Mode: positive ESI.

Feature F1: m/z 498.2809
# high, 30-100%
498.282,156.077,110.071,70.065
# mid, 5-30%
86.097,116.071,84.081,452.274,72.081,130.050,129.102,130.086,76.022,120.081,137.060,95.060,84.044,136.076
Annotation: Precursor loses CH2O2 to 452.274. Formula candidates: C24H40N3O8+ (score 0.53, explains 90%); C25H44N3O3S2+ (score 0.13, explains 97%). If right, neutral C24H39N3O8, [M+H]+. Under C24H40N3O8+: peaks explained: 452.274 C23H38N3O6+, 156.077 C6H10N3O2+, 137.060 C8H9O2+, 136.076 C8H10NO+, 130.086 C6H12NO2+, 130.050 C5H8NO3+, 129.102 C6H13N2O+, 120.081 C8H10N+, 116.071 C5H10NO2+, 110.071 C5H8N3+, 95.060 C5H7N2+, 86.097 C5H12N+, 84.081 C5H10N+, 84.044 C4H6NO+, 72.081 C4H10N+, 70.065 C4H8N+. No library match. tR 2.3 min.

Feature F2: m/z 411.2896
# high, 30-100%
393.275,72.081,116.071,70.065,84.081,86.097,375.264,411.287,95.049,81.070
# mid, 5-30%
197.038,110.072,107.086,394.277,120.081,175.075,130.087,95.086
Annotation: Small ions: 120.081 C8H10N+, 116.071 C5H10NO2+, 107.086 C8H11+, 95.086 C7H11+, 86.097 C5H12N+, 84.081 C5H10N+, 81.070 C6H9+, 72.081 C4H10N+, 70.065 C4H8N+. No confident formula. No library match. tR 2.3 min.

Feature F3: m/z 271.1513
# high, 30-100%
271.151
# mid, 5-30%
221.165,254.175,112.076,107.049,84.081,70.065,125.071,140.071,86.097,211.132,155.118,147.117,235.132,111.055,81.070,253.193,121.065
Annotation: Small ions: 147.117 C11H15+, 111.055 C5H7N2O+, 86.097 C5H12N+, 84.081 C5H10N+, 81.070 C6H9+, 70.065 C4H8N+. No confident formula. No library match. tR 2.3 min.

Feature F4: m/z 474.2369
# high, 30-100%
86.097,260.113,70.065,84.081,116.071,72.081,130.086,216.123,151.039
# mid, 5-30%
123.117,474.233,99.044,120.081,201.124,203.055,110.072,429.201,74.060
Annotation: Small ions: 123.117 C9H15+, 120.081 C8H10N+, 116.071 C5H10NO2+, 86.097 C5H12N+, 84.081 C5H10N+, 74.060 C3H8NO+, 72.081 C4H10N+, 70.065 C4H8N+. No confident formula. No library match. tR 2.3 min.

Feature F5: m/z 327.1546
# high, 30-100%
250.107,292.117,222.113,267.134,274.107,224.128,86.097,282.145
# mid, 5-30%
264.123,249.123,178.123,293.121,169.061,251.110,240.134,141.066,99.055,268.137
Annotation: Tentative composition C15H23N2O6+. (p = 0.52). tR 2.3 min.
Annotated peaks: 86.097: C5H12N+; 99.055: C4H7N2O+; 141.066: C6H9N2O2+ loss of C9H14O4; 169.061: C7H9N2O3+ loss of C8H14O3; 178.123: C11H16NO+ loss of C4H7NO5; 222.113: C12H16NO3+ loss of C3H7NO3; 224.128: C12H18NO3+ loss of C3H5NO3; 240.134: C13H20O4+•; 249.123: C13H17N2O3+ loss of C2H6O3; 250.107: C13H16NO4+ loss of C2H7NO2; 264.123: C14H18NO4+ loss of CH5NO2; 267.134: C13H19N2O4+ loss of C2H4O2; 274.107: C15H16NO4+ loss of 2 H2O + NH3; 292.117: C15H18NO5+ loss of H2O + NH3

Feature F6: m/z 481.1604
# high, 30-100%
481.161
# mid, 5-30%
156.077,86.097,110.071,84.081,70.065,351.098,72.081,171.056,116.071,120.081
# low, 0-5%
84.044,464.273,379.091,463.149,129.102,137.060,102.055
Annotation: Tentative composition C22H29N2O8S+. This scan alone may not settle the call. (p = 0.60). tR 2.3 min.
Annotated peaks: 70.065: C4H8N+; 72.081: C4H10N+; 84.044: C4H6NO+; 84.081: C5H10N+; 86.097: C5H12N+; 102.055: C4H8NO2+; 116.071: C5H10NO2+; 120.081: C8H10N+; 129.102: C6H13N2O+; 137.060: C8H9O2+; 171.056: C10H7N2O+; 481.161: C22H29N2O8S+ precursor

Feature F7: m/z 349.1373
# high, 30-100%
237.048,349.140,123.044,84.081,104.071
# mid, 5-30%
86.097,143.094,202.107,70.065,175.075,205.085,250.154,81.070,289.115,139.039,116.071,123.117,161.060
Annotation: Precursor loses C2H4O2 to 289.115. Small ions: 123.117 C9H15+, 116.071 C5H10NO2+, 104.071 C4H10NO2+, 86.097 C5H12N+, 84.081 C5H10N+, 81.070 C6H9+, 70.065 C4H8N+. No confident formula. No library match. tR 2.3 min.

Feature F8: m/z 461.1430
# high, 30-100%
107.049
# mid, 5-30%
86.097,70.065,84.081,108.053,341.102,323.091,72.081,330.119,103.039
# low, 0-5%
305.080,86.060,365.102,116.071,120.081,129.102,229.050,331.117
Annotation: Small ions: 103.039 C4H7O3+, 86.097 C5H12N+, 84.081 C5H10N+, 72.081 C4H10N+, 70.065 C4H8N+. No confident formula. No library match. tR 2.4 min.

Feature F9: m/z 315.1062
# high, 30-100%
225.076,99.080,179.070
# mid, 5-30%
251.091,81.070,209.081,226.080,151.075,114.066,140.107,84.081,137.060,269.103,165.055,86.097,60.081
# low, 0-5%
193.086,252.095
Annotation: Precursor loses CH2O2 + H2O to 251.091. Small ions: 86.097 C5H12N+, 84.081 C5H10N+, 81.070 C6H9+, 60.081 C3H10N+. No confident formula. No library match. tR 2.4 min.

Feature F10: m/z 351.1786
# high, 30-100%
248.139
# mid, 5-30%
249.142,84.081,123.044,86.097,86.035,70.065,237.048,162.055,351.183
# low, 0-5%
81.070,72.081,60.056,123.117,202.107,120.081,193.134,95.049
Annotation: Tentative composition C14H27N2O8+. This spectrum alone may not be enough to confirm it. Some main peaks are unassigned, so the spectrum may be mixed. tR 2.4 min.

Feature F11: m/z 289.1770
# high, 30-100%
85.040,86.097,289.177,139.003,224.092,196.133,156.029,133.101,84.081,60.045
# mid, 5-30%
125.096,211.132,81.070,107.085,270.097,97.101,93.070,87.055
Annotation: Precursor loses C8H13NO5 to 86.097. Small ions: 107.085 C8H11+, 97.101 C7H13+, 93.070 C7H9+, 87.055 C3H7N2O+, 86.097 C5H12N+, 85.040 C3H5N2O+, 84.081 C5H10N+, 81.070 C6H9+, 60.045 C2H6NO+. No confident formula. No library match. tR 2.4 min.

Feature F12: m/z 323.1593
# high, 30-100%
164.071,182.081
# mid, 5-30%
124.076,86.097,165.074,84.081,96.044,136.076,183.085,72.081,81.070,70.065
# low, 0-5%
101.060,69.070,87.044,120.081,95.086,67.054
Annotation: Tentative composition C16H23N2O5+. Another ion of the same compound would help confirm this. (p = 0.67). tR 2.4 min.
Annotated peaks: 67.054: C5H7+; 69.070: C5H9+; 70.065: C4H8N+; 72.081: C4H10N+; 81.070: C6H9+; 84.081: C5H10N+; 86.097: C5H12N+; 87.044: C4H7O2+; 95.086: C7H11+; 96.044: C5H6NO+; 101.060: C5H9O2+; 120.081: C8H10N+; 124.076: C7H10NO+ loss of C9H13NO4; 136.076: C8H10NO+ loss of C8H13NO4; 164.071: C9H10NO2+ loss of C7H13NO3; 182.081: C9H12NO3+ loss of C7H11NO2

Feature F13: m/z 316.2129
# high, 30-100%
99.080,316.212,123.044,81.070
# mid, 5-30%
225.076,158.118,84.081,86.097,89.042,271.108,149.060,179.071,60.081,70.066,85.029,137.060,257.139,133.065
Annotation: A weak lead: CAR 9:1;O, C16H29NO5, [M+H]+. (p = 0.56). tR 2.4 min.
Annotated peaks: 60.081: C3H10N+; 70.066: C4H8N+; 81.070: C6H9+; 84.081: C5H10N+; 85.029: C4H5O2+; 86.097: C5H12N+; 99.080: C6H11O+; 123.044: C7H7O2+ loss of C9H23NO3; 133.065: C9H9O+ loss of C7H21NO4; 137.060: C8H9O2+ loss of C8H21NO3; 149.060: C9H9O2+ loss of C7H21NO3; 158.118: C8H16NO2+ loss of C8H14O3; 257.139: C13H21O5+ loss of C3H9N; 316.212: C16H30NO5+ precursor

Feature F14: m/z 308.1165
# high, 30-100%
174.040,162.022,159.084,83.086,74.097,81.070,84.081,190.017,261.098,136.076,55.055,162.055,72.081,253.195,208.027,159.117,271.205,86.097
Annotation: Small ions: 159.117 C12H15+, 86.097 C5H12N+, 84.081 C5H10N+, 83.086 C6H11+, 81.070 C6H9+, 74.097 C4H12N+, 72.081 C4H10N+, 55.055 C4H7+. Formula candidates: C12H22NO6S+ (score 0.36, explains 87%). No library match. tR 2.4 min.

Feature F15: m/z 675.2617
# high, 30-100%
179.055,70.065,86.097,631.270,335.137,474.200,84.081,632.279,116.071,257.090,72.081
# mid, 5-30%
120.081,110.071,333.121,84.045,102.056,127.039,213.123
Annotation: Precursor loses CO2 to 631.270. Small ions: 120.081 C8H10N+, 116.071 C5H10NO2+, 102.056 C4H8NO2+, 86.097 C5H12N+, 84.081 C5H10N+, 84.045 C4H6NO+, 72.081 C4H10N+, 70.065 C4H8N+. No confident formula. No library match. tR 2.4 min.

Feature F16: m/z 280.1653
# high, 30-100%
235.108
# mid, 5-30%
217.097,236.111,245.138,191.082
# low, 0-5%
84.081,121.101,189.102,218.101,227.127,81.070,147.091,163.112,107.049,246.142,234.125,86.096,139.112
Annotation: Tentative composition C14H22N3O3+. (p = 0.66). tR 2.4 min.
Annotated peaks: 191.082: C10H11N2O2+ loss of C4H11NO; 217.097: C12H13N2O2+ loss of C2H9NO; 235.108: C12H15N2O3+ loss of C2H7N

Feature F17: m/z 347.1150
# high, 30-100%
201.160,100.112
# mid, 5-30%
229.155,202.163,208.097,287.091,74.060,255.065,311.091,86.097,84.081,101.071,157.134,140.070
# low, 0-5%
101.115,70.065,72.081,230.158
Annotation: Small ions: 101.071 C4H9N2O+, 100.112 C6H14N+, 86.097 C5H12N+, 84.081 C5H10N+, 74.060 C3H8NO+. No confident formula. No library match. tR 2.4 min.

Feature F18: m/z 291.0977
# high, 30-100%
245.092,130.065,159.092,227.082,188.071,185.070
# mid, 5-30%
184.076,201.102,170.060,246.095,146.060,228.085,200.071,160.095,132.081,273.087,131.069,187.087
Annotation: Tentatively Malonyltryptophan, O=C(O)CC(=O)NC(Cc1c[nH]c2ccccc12)C(=O)O (C14H14N2O5, [M+H]+). Class: Carboxylic acids and derivatives. (p = 0.67). tR 2.4 min.
Annotated peaks: 130.065: C9H8N+ loss of C5H7NO5; 132.081: C9H10N+ loss of C5H5NO5; 146.060: C9H8NO+ loss of C5H7NO4; 159.092: C10H11N2+ loss of C4H4O5; 170.060: C11H8NO+ loss of C3H7NO4; 184.076: C12H10NO+ loss of C2H5NO4; 185.070: C11H9N2O+ loss of C3H6O4; 187.087: C11H11N2O+ loss of C3H4O4; 188.071: C11H10NO2+ loss of C3H5NO3; 200.071: C12H10NO2+ loss of C2H5NO3; 201.102: C12H13N2O+ loss of C2H2O4; 227.082: C13H11N2O2+ loss of CH2O2 + H2O; 245.092: C13H13N2O3+ loss of CH2O2; 273.087: C14H13N2O4+ loss of H2O
Structure candidates for C14H14N2O5 [M+H]+, most likely first: Malonyltryptophan, O=C(O)CC(=O)NC(Cc1c[nH]c2ccccc12)C(=O)O (67%); other (33%)

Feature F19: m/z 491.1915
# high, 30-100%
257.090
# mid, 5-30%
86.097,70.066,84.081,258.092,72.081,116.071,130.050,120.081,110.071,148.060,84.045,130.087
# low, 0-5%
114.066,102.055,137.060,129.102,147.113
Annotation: Tentative composition C24H28N4NaO6+. (p = 0.66). tR 2.4 min.
Annotated peaks: 70.066: C4H8N+; 72.081: C4H10N+; 84.045: C4H6NO+; 84.081: C5H10N+; 86.097: C5H12N+; 102.055: C4H8NO2+; 110.071: C5H8N3+; 114.066: C4H8N3O+; 116.071: C5H10NO2+; 120.081: C8H10N+; 130.050: C5H8NO3+; 130.087: C6H12NO2+; 137.060: C8H9O2+; 148.060: C5H10NO4+

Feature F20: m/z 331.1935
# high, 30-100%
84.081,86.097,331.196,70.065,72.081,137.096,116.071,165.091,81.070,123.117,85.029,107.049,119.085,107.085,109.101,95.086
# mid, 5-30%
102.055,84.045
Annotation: Small ions: 123.117 C9H15+, 119.085 C9H11+, 116.071 C5H10NO2+, 109.101 C8H13+, 107.085 C8H11+, 102.055 C4H8NO2+, 95.086 C7H11+, 86.097 C5H12N+, 85.029 C4H5O2+, 84.081 C5H10N+, 84.045 C4H6NO+, 81.070 C6H9+, 72.081 C4H10N+, 70.065 C4H8N+. No confident formula. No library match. tR 2.4 min.

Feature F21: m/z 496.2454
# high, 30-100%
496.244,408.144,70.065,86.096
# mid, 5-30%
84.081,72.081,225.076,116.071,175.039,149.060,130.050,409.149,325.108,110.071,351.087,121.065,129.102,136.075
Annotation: Tentative composition C27H34N3O6+. (p = 0.57). tR 2.4 min.
Annotated peaks: 70.065: C4H8N+; 72.081: C4H10N+; 84.081: C5H10N+; 86.096: C5H12N+; 110.071: C5H8N3+; 116.071: C5H10NO2+; 121.065: C8H9O+; 129.102: C6H13N2O+; 130.050: C5H8NO3+; 136.075: C8H10NO+; 149.060: C9H9O2+; 175.039: C10H7O3+; 225.076: C11H13O5+; 325.108: C19H17O5+ loss of C8H17N3O; 351.087: C20H15O6+ loss of C7H19N3; 408.144: C23H22NO6+ loss of C4H12N2; 496.244: C27H34N3O6+ precursor
Structure candidates for C27H33N3O6 [M+H]+, most likely first: COc1c2ccc(c1OC)Oc1cc(ccc1O)C=CC(=O)NCCCNCCCCNC(=O)C=C2 (9%); COc1cc2cc(OC)c1C=CC(=O)NCCCCNCCCNC(=O)C=Cc1ccc(O)c(c1)O2 (5%); COc1cc2ccc1Oc1cc(cc(OC)c1O)C=CC(=O)NCCCCNCCCNC(=O)C=C2 (in silico) (4%); other (82%)

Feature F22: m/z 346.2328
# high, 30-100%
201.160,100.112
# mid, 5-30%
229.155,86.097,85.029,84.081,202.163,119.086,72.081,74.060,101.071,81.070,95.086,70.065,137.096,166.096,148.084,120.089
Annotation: Ion C16H32N3O5+, likely [M+H]+ of C16H31N3O5; structure open. This scan alone may not settle the call. (p = 0.76). tR 2.4 min.
Annotated peaks: 70.065: C4H8N+; 72.081: C4H10N+; 74.060: C3H8NO+; 81.070: C6H9+; 84.081: C5H10N+; 85.029: C4H5O2+; 86.097: C5H12N+; 95.086: C7H11+; 100.112: C6H14N+; 101.071: C4H9N2O+; 119.086: C9H11+; 137.096: C9H13O+; 201.160: C10H21N2O2+ loss of C6H11NO3; 229.155: C11H21N2O3+ loss of C5H11NO2

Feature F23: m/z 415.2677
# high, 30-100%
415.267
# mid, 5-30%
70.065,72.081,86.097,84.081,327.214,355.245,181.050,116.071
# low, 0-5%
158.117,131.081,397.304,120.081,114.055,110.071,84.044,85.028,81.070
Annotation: Precursor loses C2H4O2 to 355.245. Small ions: 120.081 C8H10N+, 116.071 C5H10NO2+, 114.055 C5H8NO2+, 86.097 C5H12N+, 85.028 C4H5O2+, 84.081 C5H10N+, 84.044 C4H6NO+, 81.070 C6H9+, 72.081 C4H10N+, 70.065 C4H8N+. No confident formula. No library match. tR 2.4 min.

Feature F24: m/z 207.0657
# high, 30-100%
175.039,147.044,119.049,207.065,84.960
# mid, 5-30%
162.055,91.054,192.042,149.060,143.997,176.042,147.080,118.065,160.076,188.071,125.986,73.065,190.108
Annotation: Likely Sinapic acid, COc1cc(C=CC(=O)O)cc(OC)c1O (C11H12O5, [M+H-H2O]+). Class: Cinnamic acids and derivatives. (p = 0.80). tR 2.4 min.
Annotated peaks: 91.054: C7H7+ benzyl/tropylium; 119.049: C8H7O+ loss of C3H4O3; 147.044: C9H7O2+ coumaroyl acylium; 149.060: C9H9O2+ loss of C2H2O2; 175.039: C10H7O3+ loss of CH4O; 192.042: C10H8O4+•; 207.065: C11H11O4+ precursor
Structure candidates for C11H12O5 [M+H-H2O]+, most likely first: Sinapic acid, COc1cc(C=CC(=O)O)cc(OC)c1O (80%); other (20%)

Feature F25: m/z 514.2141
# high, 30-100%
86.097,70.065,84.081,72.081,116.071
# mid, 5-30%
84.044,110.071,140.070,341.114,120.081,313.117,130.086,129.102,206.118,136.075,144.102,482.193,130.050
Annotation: Small ions: 130.050 C5H8NO3+, 120.081 C8H10N+, 116.071 C5H10NO2+, 86.097 C5H12N+, 84.081 C5H10N+, 84.044 C4H6NO+, 72.081 C4H10N+, 70.065 C4H8N+. No confident formula. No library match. tR 2.4 min.

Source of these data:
Source: Mus musculus
Acquired on: Q Exactive
Study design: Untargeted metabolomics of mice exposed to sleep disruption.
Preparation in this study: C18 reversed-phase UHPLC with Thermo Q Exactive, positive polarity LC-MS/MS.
Sample metadata: strain: C57BL/6N; method: C18 reversed-phase UHPLC, positive mode, Q Exactive; treatment: sleep disruption (group not specified)
Dataset: ONR MouseStudy
